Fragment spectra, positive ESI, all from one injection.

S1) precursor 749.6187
over 50% | 151.0759 [C9H11O2+]; 749.6237 [precursor]
10 to 50% | 81.0705 [C6H9+]; 95.0854 [C7H11+]; 107.0846 [C8H11+]; 109.1014 [C8H13+]; 121.1012 [C9H13+]; 123.1182; 135.1168 [C10H15+]; 147.1159 [C11H15+]; 149.1321 [C11H17+]; 163.1482 [C12H19+]; 177.1625 [C13H21+]; 191.1781 [C14H23+]; 203.1066 [C13H15O2+]; 203.1791 [C15H23+]; 217.1953 [C16H25+]
up to 10% | 137.1338
Assignment: Best ion formula, uncertain: C53H81O2+. Class: Prenol lipids. Estimated probability 0.76. It comes off at 1254 s.
Ranked candidates for C53H80O2 [M+H]+: Plastoquinone, CC(C)=CCCC(C)=CCCC(C)=CCCC(C)=CCCC(C)=CCCC(C)=CCCC(C)=CCCC(C)=CCCC(C)=CCC1=CC(=O)C(C)=C(C)C1=O, p=23%; CC(C)=CCCC(C)=CCCC(C)=CCCC(C)=CCCC(C)=CCCC=C(C)CCC(C)=CCCC(C)=CCCC(C)=CCC1=CC(=O)C(C)=C(C)C1=O, p=4%; something else, p=73%

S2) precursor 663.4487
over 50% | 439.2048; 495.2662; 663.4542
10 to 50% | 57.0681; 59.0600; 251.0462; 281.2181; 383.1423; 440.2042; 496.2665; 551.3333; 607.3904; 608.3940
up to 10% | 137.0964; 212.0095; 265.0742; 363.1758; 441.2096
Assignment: The ion is C42H64O4P+. This scan alone may not settle the call. It comes off at 1254 s.

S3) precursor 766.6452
over 50% | 81.0695 [C6H9+]; 151.0753 [C9H11O2+]
10 to 50% | 69.0700 [C5H9+]; 93.0692 [C7H9+]; 95.0853 [C7H11+]; 107.0857 [C8H11+]; 109.1008 [C8H13+]; 121.1007 [C9H13+]; 123.1172 [C9H15+]; 135.1170 [C10H15+]; 137.1325 [C10H17+]; 149.1318 [C11H17+]; 152.0799; 161.1319 [C12H17+]; 163.1483 [C12H19+]; 177.1629 [C13H21+]; 189.1635 [C14H21+]; 766.6537 [precursor]
Assignment: [M+NH4]+ of C53H80O2; best candidate, uncertain: Plastoquinone, CC(C)=CCCC(C)=CCCC(C)=CCCC(C)=CCCC(C)=CCCC(C)=CCCC(C)=CCCC(C)=CCCC(C)=CCC1=CC(=O)C(C)=C(C)C1=O. Class: Prenol lipids. Estimated probability 0.66. It comes off at 1255 s.
Ranked candidates for C53H80O2 [M+NH4]+: Plastoquinone, CC(C)=CCCC(C)=CCCC(C)=CCCC(C)=CCCC(C)=CCCC(C)=CCCC(C)=CCCC(C)=CCCC(C)=CCC1=CC(=O)C(C)=C(C)C1=O, p=66%; something else, p=34%

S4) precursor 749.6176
over 50% | 151.0753 [C9H11O2+]; 749.6251 [precursor]
10 to 50% | 95.0851 [C7H11+]; 107.0852 [C8H11+]; 109.1016 [C8H13+]; 123.1174 [C9H15+]; 133.1011 [C10H13+]; 135.1168 [C10H15+]; 137.1324 [C10H17+]; 149.1324 [C11H17+]; 175.1476 [C13H19+]; 177.1640 [C13H21+]; 189.0905 [C12H13O2+]; 191.1057 [C12H15O2+]; 203.1066 [C13H15O2+]; 203.1802; 205.1220 [C13H17O2+]; 217.1227 [C14H17O2+]
Assignment: Best ion formula, uncertain: C53H81O2+. Class: Prenol lipids. Estimated probability 0.76. It comes off at 1255 s.
Ranked candidates for C53H80O2 [M+H]+: Plastoquinone, CC(C)=CCCC(C)=CCCC(C)=CCCC(C)=CCCC(C)=CCCC(C)=CCCC(C)=CCCC(C)=CCCC(C)=CCC1=CC(=O)C(C)=C(C)C1=O, p=23%; CC(C)=CCCC(C)=CCCC(C)=CCCC(C)=CCCC(C)=CCCC=C(C)CCC(C)=CCCC(C)=CCCC(C)=CCC1=CC(=O)C(C)=C(C)C1=O, p=4%; something else, p=73%

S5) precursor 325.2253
over 50% | 86.0958 [C5H12N+]; 91.0543 [C7H7+ benzyl/tropylium]; 98.9839; 233.1645 [C14H21N2O+]
10 to 50% | 84.0808 [C5H10N+]; 133.1003 [C10H13+]; 151.0742; 174.9926; 207.1007; 307.2487; 325.2242 [precursor]
up to 10% | 69.0710; 79.0588; 92.0595; 95.0587; 95.0839; 111.0805 [C7H11O+]; 179.0625
Assignment: [M]+ of C21H29N2O, probably Denatonium, CC[N+](CC)(CC(=O)Nc1c(C)cccc1C)Cc1ccccc1. Class: Carboxylic acids and derivatives. Estimated probability 0.86. It comes off at 1255 s.
Ranked candidates for C21H29N2O [M]+: Denatonium, CC[N+](CC)(CC(=O)Nc1c(C)cccc1C)Cc1ccccc1, p=86%; something else, p=14%

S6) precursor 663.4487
over 50% | 439.2039 [C26H32O4P+]; 495.2658 [C30H40O4P+]; 496.2694
10 to 50% | 57.0691 [C4H9+]; 307.1072; 383.1390 [C22H24O4P+]; 497.2715; 551.3318; 552.3346; 607.3989; 663.4542 [precursor]
up to 10% | 90.9816; 93.0708; 177.1760; 243.9382; 327.0721; 364.1781; 408.3237
Assignment: [M+H]+ of C42H63O4P, probably Tris(2,4-di-tert-butylphenyl)phosphate, CC(C)(C)c1ccc(OP(=O)(Oc2ccc(C(C)(C)C)cc2C(C)(C)C)Oc2ccc(C(C)(C)C)cc2C(C)(C)C)c(C(C)(C)C)c1. Class: Organic phosphoric acids and derivatives. Estimated probability 0.78. It comes off at 1255 s.
Ranked candidates for C42H63O4P [M+H]+: Tris(2,4-di-tert-butylphenyl)phosphate, CC(C)(C)c1ccc(OP(=O)(Oc2ccc(C(C)(C)C)cc2C(C)(C)C)Oc2ccc(C(C)(C)C)cc2C(C)(C)C)c(C(C)(C)C)c1, p=78%; something else, p=22%

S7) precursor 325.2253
over 50% | 86.0970 [C5H12N+]; 91.0537 [C7H7+ benzyl/tropylium]; 98.9832
10 to 50% | 84.0797 [C5H10N+]; 119.0738; 119.0882; 132.0784; 145.0647 [C10H9O+]; 233.1627; 325.2271 [precursor]
up to 10% | 57.0684; 59.0584; 69.0655; 111.0815; 117.0076; 148.1105; 155.0874; 171.1206
Assignment: [M]+ of C21H29N2O, probably Denatonium, CC[N+](CC)(CC(=O)Nc1c(C)cccc1C)Cc1ccccc1. Class: Carboxylic acids and derivatives. This scan alone may not settle the call. Estimated probability 0.84. It comes off at 1256 s.
Ranked candidates for C21H29N2O [M]+: Denatonium, CC[N+](CC)(CC(=O)Nc1c(C)cccc1C)Cc1ccccc1, p=84%; something else, p=16%

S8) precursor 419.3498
over 50% | 107.0487 [C7H7O+]
10 to 50% | 57.0702 [C4H9+]; 71.0853 [C5H11+]; 108.0527; 149.0225; 149.0591 [C9H9O2+]
up to 10% | 57.0817; 83.0863; 85.1000; 109.1006 [C8H13+]; 117.0566; 150.0281; 150.1346; 158.9639; 167.0686; 179.8934; 200.9486; 226.9642
Assignment: Likely formula C27H46O3 ([M+H]+, ion C27H47O3+). Class: Fatty Acyls. Estimated probability 0.94. It comes off at 1258 s.
Ranked candidates for C27H46O3 [M+H]+: octadecyl 3-(4-hydroxyphenyl)propanoate, CCCCCCCCCCCCCCCCCCOC(=O)CCc1ccc(O)cc1, p=29%; something else, p=71%

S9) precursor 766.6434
over 50% | 81.0698 [C6H9+]; 95.0853 [C7H11+]; 151.0754 [C9H11O2+]
10 to 50% | 69.0701 [C5H9+]; 83.0855 [C6H11+]; 107.0851 [C8H11+]; 109.1010 [C8H13+]; 121.1009 [C9H13+]; 123.1160 [C9H15+]; 133.1005 [C10H13+]; 135.1167 [C10H15+]; 137.1325 [C10H17+]; 147.1161 [C11H15+]; 149.1324 [C11H17+]; 152.0793; 161.1319 [C12H17+]; 177.1635 [C13H21+]; 766.6501 [precursor]
Assignment: [M+NH4]+ of C53H80O2; best candidate, uncertain: Plastoquinone, CC(C)=CCCC(C)=CCCC(C)=CCCC(C)=CCCC(C)=CCCC(C)=CCCC(C)=CCCC(C)=CCCC(C)=CCC1=CC(=O)C(C)=C(C)C1=O. Estimated probability 0.66. It comes off at 1258 s.
Ranked candidates for C53H80O2 [M+NH4]+: Plastoquinone, CC(C)=CCCC(C)=CCCC(C)=CCCC(C)=CCCC(C)=CCCC(C)=CCCC(C)=CCCC(C)=CCCC(C)=CCC1=CC(=O)C(C)=C(C)C1=O, p=66%; something else, p=34%

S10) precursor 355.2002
over 50% | 86.0960 [C5H12N+]; 91.0546 [C7H7+]
10 to 50% | 81.0688 [C6H9+]; 84.0819; 89.0603; 92.0597; 95.0842; 107.0486 [C7H7O+]; 135.1147; 203.1815; 263.1394 [C14H19N2O3+]; 355.2019 [precursor]
up to 10% | 59.0639; 89.0381 [C7H5+]; 149.1320 [C11H17+]; 151.0701; 178.0962; 248.1502
Assignment: Best ion formula, uncertain: C21H27N2O3+. Estimated probability 0.89. It comes off at 1258 s.

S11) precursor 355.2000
over 50% | 86.0960 [C5H12N+]; 91.0543 [C7H7+]
10 to 50% | 59.0593 [C2H7N2+]; 69.0708; 92.0552; 115.0378 [C5H7O3+]; 247.1402; 263.1399; 355.2037 [precursor]
up to 10% | 73.0626; 84.0816 [C5H10N+]; 93.0698 [C7H9+]; 95.0850 [C7H11+]; 105.0718; 107.0858 [C8H11+]; 123.1174 [C9H15+]; 126.0099; 149.1299
Assignment: Best ion formula, uncertain: C21H27N2O3+. This scan alone may not settle the call. Estimated probability 0.88. It comes off at 1258 s.

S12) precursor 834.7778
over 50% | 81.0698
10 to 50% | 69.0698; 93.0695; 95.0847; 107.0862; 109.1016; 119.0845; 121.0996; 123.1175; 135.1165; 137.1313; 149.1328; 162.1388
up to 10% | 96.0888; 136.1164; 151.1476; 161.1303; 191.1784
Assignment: Low-mass fragments fit 151.1476 C11H19+, 149.1328 C11H17+, 135.1165 C10H15+, 109.1016 C8H13+, 95.0847 C7H11+, 93.0695 C7H9+, 81.0698 C6H9+, 69.0698 C5H9+. It comes off at 1259 s.

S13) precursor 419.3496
over 50% | 107.0491 [C7H7O+]
10 to 50% | 57.0689 [C4H9+]; 71.0853 [C5H11+]; 149.0578
up to 10% | 59.0606; 59.0792; 64.9772; 85.1023; 108.0531; 119.0829; 121.0654; 133.1005 [C10H13+]; 149.0211; 151.0774; 158.9662; 167.0727; 185.1332; 271.2362
Assignment: Likely formula C27H46O3 ([M+H]+, ion C27H47O3+). This scan alone may not settle the call. Estimated probability 0.92. It comes off at 1259 s.
Ranked candidates for C27H46O3 [M+H]+: octadecyl 3-(4-hydroxyphenyl)propanoate, CCCCCCCCCCCCCCCCCCOC(=O)CCc1ccc(O)cc1, p=30%; 3-(4-octadecoxyphenyl)propanoic acid, CCCCCCCCCCCCCCCCCCOc1ccc(CCC(=O)O)cc1, p=3%; something else, p=67%

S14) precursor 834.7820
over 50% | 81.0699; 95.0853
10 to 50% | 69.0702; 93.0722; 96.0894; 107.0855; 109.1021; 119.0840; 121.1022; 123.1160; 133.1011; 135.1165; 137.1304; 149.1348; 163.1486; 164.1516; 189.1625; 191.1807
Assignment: Low-mass fragments fit 135.1165 C10H15+, 133.1011 C10H13+, 123.1160 C9H15+, 107.0855 C8H11+, 95.0853 C7H11+, 81.0699 C6H9+, 69.0702 C5H9+. It comes off at 1260 s.

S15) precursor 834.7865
over 50% | 81.0704 [C6H9+]; 109.1000 [C8H13+]
10 to 50% | 69.0696 [C5H9+]; 95.0870; 107.0859 [C8H11+]; 119.0849 [C9H11+]; 121.1004 [C9H13+]; 123.1162 [C9H15+]; 133.1014 [C10H13+]; 135.1162 [C10H15+]; 137.1329 [C10H17+]; 149.1321 [C11H17+]; 161.1310; 163.1473 [C12H19+]; 175.1463; 177.1896; 217.1936 [C16H25+]; 834.7905 [precursor]
Assignment: Best ion formula, uncertain: C53H104NO5+. It comes off at 1260 s.

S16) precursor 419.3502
over 50% | 107.0485 [C7H7O+]
10 to 50% | 57.0690 [C4H9+]; 149.0241; 149.0590 [C9H9O2+]
up to 10% | 77.0383 [C6H5+]; 85.1000 [C6H13+]; 91.0527; 99.0785; 107.0824; 108.0509; 119.0840; 150.0631; 151.0730; 168.1074; 203.1756; 205.1213 [C13H17O2+]; 207.1247; 226.9449
Assignment: Likely formula C27H46O3 ([M+H]+, ion C27H47O3+). This scan alone may not settle the call. Estimated probability 0.92. It comes off at 1261 s.
Ranked candidates for C27H46O3 [M+H]+: octadecyl 3-(4-hydroxyphenyl)propanoate, CCCCCCCCCCCCCCCCCCOC(=O)CCc1ccc(O)cc1, p=30%; 3-(4-octadecoxyphenyl)propanoic acid, CCCCCCCCCCCCCCCCCCOc1ccc(CCC(=O)O)cc1, p=3%; something else, p=67%

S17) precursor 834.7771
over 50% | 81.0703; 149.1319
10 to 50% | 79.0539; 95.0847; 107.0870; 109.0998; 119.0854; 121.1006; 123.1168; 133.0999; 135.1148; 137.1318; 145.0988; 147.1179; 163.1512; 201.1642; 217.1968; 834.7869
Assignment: Low-mass fragments fit 149.1319 C11H17+, 137.1318 C10H17+, 123.1168 C9H15+, 121.1006 C9H13+, 119.0854 C9H11+, 95.0847 C7H11+, 81.0703 C6H9+, 79.0539 C6H7+. It comes off at 1261 s.

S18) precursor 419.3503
over 50% | 107.0483 [C7H7O+]
10 to 50% | 71.0854 [C5H11+]; 149.0239; 149.0581
up to 10% | 57.0700 [C4H9+]; 59.0602; 85.0310; 109.0981; 121.0655 [C8H9O+]; 128.1523; 133.0998; 150.0612; 151.0754 [C9H11O2+]; 159.1163; 167.0307; 167.0684; 175.0953; 216.9239
Assignment: Likely formula C27H46O3 ([M+H]+, ion C27H47O3+). This scan alone may not settle the call. Estimated probability 0.92. It comes off at 1261 s.
Ranked candidates for C27H46O3 [M+H]+: octadecyl 3-(4-hydroxyphenyl)propanoate, CCCCCCCCCCCCCCCCCCOC(=O)CCc1ccc(O)cc1, p=30%; 3-(4-octadecoxyphenyl)propanoic acid, CCCCCCCCCCCCCCCCCCOc1ccc(CCC(=O)O)cc1, p=3%; something else, p=67%

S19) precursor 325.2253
over 50% | 86.0956 [C5H12N+]; 91.0538 [C7H7+ benzyl/tropylium]
10 to 50% | 59.0608 [C2H7N2+]; 84.0809 [C5H10N+]; 87.1009; 91.0744; 98.9827; 129.9891; 233.1639 [C14H21N2O+]; 291.1088
up to 10% | 59.0485 [C3H7O+]; 92.0564; 99.0007; 153.0676; 174.9969; 187.0377; 234.1676; 237.2248
Assignment: [M]+ of C21H29N2O, probably Denatonium, CC[N+](CC)(CC(=O)Nc1c(C)cccc1C)Cc1ccccc1. Class: Carboxylic acids and derivatives. Estimated probability 0.86. It comes off at 1268 s.
Ranked candidates for C21H29N2O [M]+: Denatonium, CC[N+](CC)(CC(=O)Nc1c(C)cccc1C)Cc1ccccc1, p=86%; something else, p=14%

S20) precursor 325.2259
over 50% | 86.0969 [C5H12N+]; 91.0545 [C7H7+ benzyl/tropylium]; 98.9839
10 to 50% | 92.0566; 95.0862 [C7H11+]; 107.9676; 133.0884; 162.1277 [C11H16N+]; 174.9910; 233.1649 [C14H21N2O+]; 325.2270 [precursor]
up to 10% | 86.0049; 98.0649; 129.0557; 174.1305; 186.2245; 233.0575; 244.0685
Assignment: [M]+ of C21H29N2O, probably Denatonium, CC[N+](CC)(CC(=O)Nc1c(C)cccc1C)Cc1ccccc1. Estimated probability 0.87. It comes off at 1268 s.
Ranked candidates for C21H29N2O [M]+: Denatonium, CC[N+](CC)(CC(=O)Nc1c(C)cccc1C)Cc1ccccc1, p=87%; something else, p=13%

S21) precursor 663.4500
over 50% | 439.2013 [C26H32O4P+]; 495.2652 [C30H40O4P+]; 496.2680; 663.4520 [precursor]
10 to 50% | 69.0695 [C5H9+]; 90.9762; 93.0700 [C7H9+]; 95.0868; 276.0094; 363.1736 [C27H23O+]; 383.1369; 397.3449 [C28H45O+]; 407.0565; 440.2052; 551.3277 [C34H48O4P+]; 552.3379; 607.3912 [C38H56O4P+]; 607.5659
Assignment: [M+H]+ of C42H63O4P; a weak lead is Tris(2,4-di-tert-butylphenyl)phosphate, CC(C)(C)c1ccc(OP(=O)(Oc2ccc(C(C)(C)C)cc2C(C)(C)C)Oc2ccc(C(C)(C)C)cc2C(C)(C)C)c(C(C)(C)C)c1 or something close to it. Class: Organic phosphoric acids and derivatives. Estimated probability 0.58. It comes off at 1268 s.
Ranked candidates for C42H63O4P [M+H]+: Tris(2,4-di-tert-butylphenyl)phosphate, CC(C)(C)c1ccc(OP(=O)(Oc2ccc(C(C)(C)C)cc2C(C)(C)C)Oc2ccc(C(C)(C)C)cc2C(C)(C)C)c(C(C)(C)C)c1, p=32%; CC(C)(C)c1cc(OP(=O)(Oc2ccc(C(C)(C)C)cc2C(C)(C)C)Oc2ccc(C(C)(C)C)cc2C(C)(C)C)cc(C(C)(C)C)c1, p=4%; tris(2,5-ditert-butylphenyl) phosphate, CC(C)(C)c1ccc(C(C)(C)C)c(OP(=O)(Oc2cc(C(C)(C)C)ccc2C(C)(C)C)Oc2cc(C(C)(C)C)ccc2C(C)(C)C)c1, p=3%; something else, p=61%

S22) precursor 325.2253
over 50% | 86.0965 [C5H12N+]; 91.0543 [C7H7+ benzyl/tropylium]
10 to 50% | 84.0806 [C5H10N+]; 85.1007 [C6H13+]; 92.0575; 98.9838; 233.1665; 325.2273 [precursor]
up to 10% | 46.0699; 56.0619; 57.0710; 83.0871; 88.0409; 109.0298; 116.9970; 152.0655; 185.0524; 233.2383
Assignment: [M]+ of C21H29N2O, probably Denatonium, CC[N+](CC)(CC(=O)Nc1c(C)cccc1C)Cc1ccccc1. Class: Carboxylic acids and derivatives. This scan alone may not settle the call. Estimated probability 0.84. It comes off at 1269 s.
Ranked candidates for C21H29N2O [M]+: Denatonium, CC[N+](CC)(CC(=O)Nc1c(C)cccc1C)Cc1ccccc1, p=84%; something else, p=16%

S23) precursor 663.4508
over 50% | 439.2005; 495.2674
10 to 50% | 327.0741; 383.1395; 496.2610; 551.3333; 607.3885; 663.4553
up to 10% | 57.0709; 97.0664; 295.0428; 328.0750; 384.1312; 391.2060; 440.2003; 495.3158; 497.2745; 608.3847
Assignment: The ion is C42H64O4P+. This scan alone may not settle the call. It comes off at 1269 s.

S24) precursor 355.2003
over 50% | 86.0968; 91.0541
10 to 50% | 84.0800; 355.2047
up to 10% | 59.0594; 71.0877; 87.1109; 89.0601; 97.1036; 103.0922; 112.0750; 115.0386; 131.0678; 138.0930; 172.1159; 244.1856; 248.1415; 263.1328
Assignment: Low-mass fragments fit 91.0541 C7H7+, 86.0968 C5H12N+, 84.0800 C5H10N+. Often a marker: 91.0541 (benzyl or tropylium), 86.0968 (leucine or isoleucine immonium); isomers are possible. Candidate ion formulas, none certain: C21H27N2O3+, score 0.22. It comes off at 1270 s.

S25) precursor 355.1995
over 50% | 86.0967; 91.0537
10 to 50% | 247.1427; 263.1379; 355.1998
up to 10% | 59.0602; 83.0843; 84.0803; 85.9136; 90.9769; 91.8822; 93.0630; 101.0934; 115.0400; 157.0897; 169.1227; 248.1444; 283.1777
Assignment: Candidate ion formulas, none certain: C21H27N2O3+, score 0.74. Top candidate: [M+H]+ of C21H26N2O3. If C21H27N2O3+: fragments: 263.1379 C14H19N2O3+, 247.1427 C14H19N2O2+, 169.1227 C10H17O2+, 91.0537 C7H7+, 86.0967 C5H12N+, 84.0803 C5H10N+, 59.0602 C2H7N2+. It comes off at 1271 s.

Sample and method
Source: Nepenthes x ventrata
MS platform: Bruker Daltonics maXis series
Sample metadata: time: 0 h; material: leaf blade; extract: non-polar (MTBE); treatment: untreated (no prey); method: diluted 1:10 injection, positive mode
Dataset: MetaboLights MTBLS1783 - GNPS Metabolomics Analysis Reveals Tissue-Specific Metabolite Compositions in Leaf Blade and Traps of Carnivorous Nepenthes Plants.
Keywords: GNPS Metabolomics MetaboLights
Accession: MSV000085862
